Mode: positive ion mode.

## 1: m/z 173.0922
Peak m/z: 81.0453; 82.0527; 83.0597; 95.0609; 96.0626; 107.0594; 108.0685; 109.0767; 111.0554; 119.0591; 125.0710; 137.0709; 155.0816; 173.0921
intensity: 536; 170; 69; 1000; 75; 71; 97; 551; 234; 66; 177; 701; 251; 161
label: C4H5N2+; -; C4H7N2+; C5H7N2+; -; -; -; C6H9N2+; C5H7N2O+; -; C6H9N2O+; C7H9N2O+; C7H11N2O2+; C7H13N2O3+ precursor
Result: [M+H]+ of C7H12N2O3; best candidate, uncertain: 4-(1H-imidazol-5-yl)butane-1,2,3-triol, OCC(O)C(O)Cc1cnc[nH]1. RT 14 s.
Ranked candidates for C7H12N2O3 [M+H]+: 4-(1H-imidazol-5-yl)butane-1,2,3-triol, OCC(O)C(O)Cc1cnc[nH]1 (63%); none of these (37%)

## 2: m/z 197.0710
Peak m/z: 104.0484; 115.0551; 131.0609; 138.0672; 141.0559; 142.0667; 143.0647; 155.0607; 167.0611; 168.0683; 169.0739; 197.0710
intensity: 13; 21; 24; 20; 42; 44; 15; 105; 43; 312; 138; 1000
label: -; C9H7+; C8H7N2+; -; -; -; -; C10H7N2+; C11H7N2+; C11H8N2+•; -; C12H9N2O+ precursor
Result: Ion C12H9N2O+, likely [M+H]+ of C12H8N2O; structure open. RT 48 s.
Ranked candidates for C12H8N2O [M+H]+: 2-Phenazinol, O=c1ccc2nc3ccccc3[nH]c-2c1 (17%); 1-methyl-2,9-dihydropyrido[3,4-b]indol-7-one, Cc1nccc2c1=NC1=CC(=O)C=CC=21 (14%); none of these (69%)

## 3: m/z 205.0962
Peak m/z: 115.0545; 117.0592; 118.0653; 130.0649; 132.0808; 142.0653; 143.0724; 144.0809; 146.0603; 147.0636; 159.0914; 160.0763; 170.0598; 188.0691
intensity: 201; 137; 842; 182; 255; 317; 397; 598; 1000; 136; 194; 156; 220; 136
label: C9H7+; -; C8H8N+ (piece *c1c[nH]c2ccccc12); C9H8N+ indolylmethyl (quinolinium); C9H10N+ (piece *Cc1c[nH]c2ccccc12); C10H8N+; C10H9N+•; C10H10N+; C9H8NO+; -; C10H11N2+ tryptophan immonium; C10H10NO+; C11H8NO+; -
Result: [M+H]+ of C11H12N2O2, probably Tryptophan, NC(Cc1c[nH]c2ccccc12)C(=O)O. Class: Indoles and derivatives. RT 55 s.
Ranked candidates for C11H12N2O2 [M+H]+: Tryptophan, NC(Cc1c[nH]c2ccccc12)C(=O)O (72%); none of these (28%)

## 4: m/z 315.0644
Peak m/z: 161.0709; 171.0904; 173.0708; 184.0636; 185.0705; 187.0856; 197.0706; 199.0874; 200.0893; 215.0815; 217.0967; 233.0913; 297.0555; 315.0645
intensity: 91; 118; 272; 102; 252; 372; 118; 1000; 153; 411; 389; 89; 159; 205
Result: Tentative composition C12H15N2O6S+. RT 102 s.

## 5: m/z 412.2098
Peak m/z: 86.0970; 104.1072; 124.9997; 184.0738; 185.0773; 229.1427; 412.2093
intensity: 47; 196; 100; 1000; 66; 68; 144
label: C5H12N+; C5H14NO+; C2H6O4P+; C5H15NO4P+; -; C12H21O4+; C17H35NO8P+ precursor
Result: A weak lead: LPC 9:1;O, C17H34NO8P, [M+H]+. RT 211 s.

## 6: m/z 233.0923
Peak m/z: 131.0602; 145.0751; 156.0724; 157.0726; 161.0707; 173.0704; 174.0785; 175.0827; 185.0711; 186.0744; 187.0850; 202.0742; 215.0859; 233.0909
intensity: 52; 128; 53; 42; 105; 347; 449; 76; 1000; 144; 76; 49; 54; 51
label: C8H7N2+; -; -; -; C9H9N2O+; C10H9N2O+; C10H10N2O+•; -; C11H9N2O+; -; -; -; -; C12H13N2O3+ precursor
Result: Ion C12H13N2O3+, likely [M+H]+ of C12H12N2O3; structure open. RT 224 s.

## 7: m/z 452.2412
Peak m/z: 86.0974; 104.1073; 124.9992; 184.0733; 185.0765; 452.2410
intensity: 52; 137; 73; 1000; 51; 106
label: C5H12N+; C5H14NO+; C2H6O4P+; C5H15NO4P+; -; C20H39NO8P+ precursor
Result: A weak lead: LPC 12:2;O, C20H38NO8P, [M+H]+. RT 260 s.

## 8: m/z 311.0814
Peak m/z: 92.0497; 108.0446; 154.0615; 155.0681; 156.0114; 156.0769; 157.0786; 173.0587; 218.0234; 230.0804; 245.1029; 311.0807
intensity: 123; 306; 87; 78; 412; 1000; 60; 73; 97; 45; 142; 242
label: C6H6N+ (piece *c1ccc(N)cc1); C6H6NO+; C6H8N3O2+ (piece *Nc1cc(OC)nc(OC)n1); -; C6H6NO2S+ (piece *S(=O)(=O)c1ccc(N)cc1); C6H10N3O2+ (piece *Nc1cc(OC)nc(OC)n1); -; -; C6H8N3O4S+ (piece *S(=O)(=O)Nc1cc(OC)nc(OC)n1); -; C12H13N4O2+; C12H15N4O4S+ precursor
Result: [M+H]+ of C12H14N4O4S, probably Sulfadimethoxine, COc1cc(NS(=O)(=O)c2ccc(N)cc2)nc(OC)n1. RT 261 s.
Ranked candidates for C12H14N4O4S [M+H]+: Sulfadimethoxine, COc1cc(NS(=O)(=O)c2ccc(N)cc2)nc(OC)n1 (79%); sulphamoprine, COc1cc(OC)nc(NS(=O)(=O)c2ccc(N)cc2)n1 (9%); Sulfadoxine, COc1ncnc(NS(=O)(=O)c2ccc(N)cc2)c1OC (5%); none of these (7%)

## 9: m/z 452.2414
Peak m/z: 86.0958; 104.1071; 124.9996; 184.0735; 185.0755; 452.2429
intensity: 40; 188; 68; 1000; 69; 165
label: C5H12N+; C5H14NO+; C2H6O4P+; C5H15NO4P+; -; C20H39NO8P+ precursor
Result: A weak lead: LPC 12:2;O, C20H38NO8P, [M+H]+. RT 263 s.

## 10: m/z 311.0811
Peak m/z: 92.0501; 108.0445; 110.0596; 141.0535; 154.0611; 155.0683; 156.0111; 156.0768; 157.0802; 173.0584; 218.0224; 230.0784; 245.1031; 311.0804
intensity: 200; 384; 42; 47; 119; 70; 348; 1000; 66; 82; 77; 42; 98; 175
label: C6H6N+ (piece *c1ccc(N)cc1); C6H6NO+; C6H8NO+; -; C6H8N3O2+ (piece *Nc1cc(OC)nc(OC)n1); -; C6H6NO2S+ (piece *S(=O)(=O)c1ccc(N)cc1); C6H10N3O2+ (piece *Nc1cc(OC)nc(OC)n1); -; -; C6H8N3O4S+ (piece *S(=O)(=O)Nc1cc(OC)nc(OC)n1); -; C12H13N4O2+; C12H15N4O4S+ precursor
Result: [M+H]+ of C12H14N4O4S, probably Sulfadimethoxine, COc1cc(NS(=O)(=O)c2ccc(N)cc2)nc(OC)n1. RT 264 s.
Ranked candidates for C12H14N4O4S [M+H]+: Sulfadimethoxine, COc1cc(NS(=O)(=O)c2ccc(N)cc2)nc(OC)n1 (79%); sulphamoprine, COc1cc(OC)nc(NS(=O)(=O)c2ccc(N)cc2)n1 (9%); Sulfadoxine, COc1ncnc(NS(=O)(=O)c2ccc(N)cc2)c1OC (5%); none of these (7%)

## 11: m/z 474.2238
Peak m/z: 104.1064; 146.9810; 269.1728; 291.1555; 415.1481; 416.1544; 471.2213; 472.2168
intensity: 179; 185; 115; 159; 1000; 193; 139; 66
label: C5H14NO+; C2H5NaO4P+; C13H26NaO4+; -; C17H29NaO8P+; -; -; -
Result: A weak lead: LPC 12:2;O, C20H38NO8P, [M+Na]+. This ion alone may not settle the call. RT 267 s.

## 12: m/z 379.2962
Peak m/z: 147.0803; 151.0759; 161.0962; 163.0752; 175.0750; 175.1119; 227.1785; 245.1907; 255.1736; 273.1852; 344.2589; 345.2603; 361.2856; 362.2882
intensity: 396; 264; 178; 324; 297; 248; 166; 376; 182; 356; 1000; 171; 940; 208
label: C10H11O+; C9H11O2+; C11H13O+; C10H11O2+; C11H11O2+; C12H15O+; -; C17H25O+; -; -; C22H34NO2+; -; C22H37N2O2+; -
Result: Ion C22H39N2O3+, likely [M+H]+ of C22H38N2O3; structure open. RT 322 s.

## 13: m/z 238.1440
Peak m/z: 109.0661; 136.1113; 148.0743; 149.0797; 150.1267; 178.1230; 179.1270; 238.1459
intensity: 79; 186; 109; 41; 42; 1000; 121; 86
label: -; C9H14N+; -; -; -; C11H16NO+; -; C13H20NO3+ precursor
Result: Ion C13H20NO3+, likely [M+H]+ of C13H19NO3; structure open. This scan alone may not settle the call. RT 330 s.

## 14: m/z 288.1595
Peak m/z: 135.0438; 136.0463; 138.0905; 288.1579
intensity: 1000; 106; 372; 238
label: C8H7O2+ methylenedioxybenzyl or methoxybenzoyl; -; C8H12NO+ (piece *C=CC(=O)N1CCCCC1); C17H22NO3+ precursor
Result: [M+H]+ of C17H21NO3, probably Piperanine, O=C(C=CCCc1ccc2c(c1)OCO2)N1CCCCC1. Class: Benzodioxoles. RT 359 s.
Ranked candidates for C17H21NO3 [M+H]+: Piperanine, O=C(C=CCCc1ccc2c(c1)OCO2)N1CCCCC1 (84%); none of these (16%)

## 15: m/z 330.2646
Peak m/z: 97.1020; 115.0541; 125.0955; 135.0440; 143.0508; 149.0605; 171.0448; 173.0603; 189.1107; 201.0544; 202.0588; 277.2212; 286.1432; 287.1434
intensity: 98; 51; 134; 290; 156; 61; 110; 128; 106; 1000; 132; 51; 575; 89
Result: Ion formula C18H36NO4+; adduct and structure open. This scan alone may not settle the call. Some main peaks are unassigned, so the spectrum may be mixed. RT 367 s.

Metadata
Source given for the study: food metagenome
Acquired on: maXis
Material: food
Extract: ethanol-water
Method: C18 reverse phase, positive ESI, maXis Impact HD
Study: GFOP - Food - Plate1-26;28
Repository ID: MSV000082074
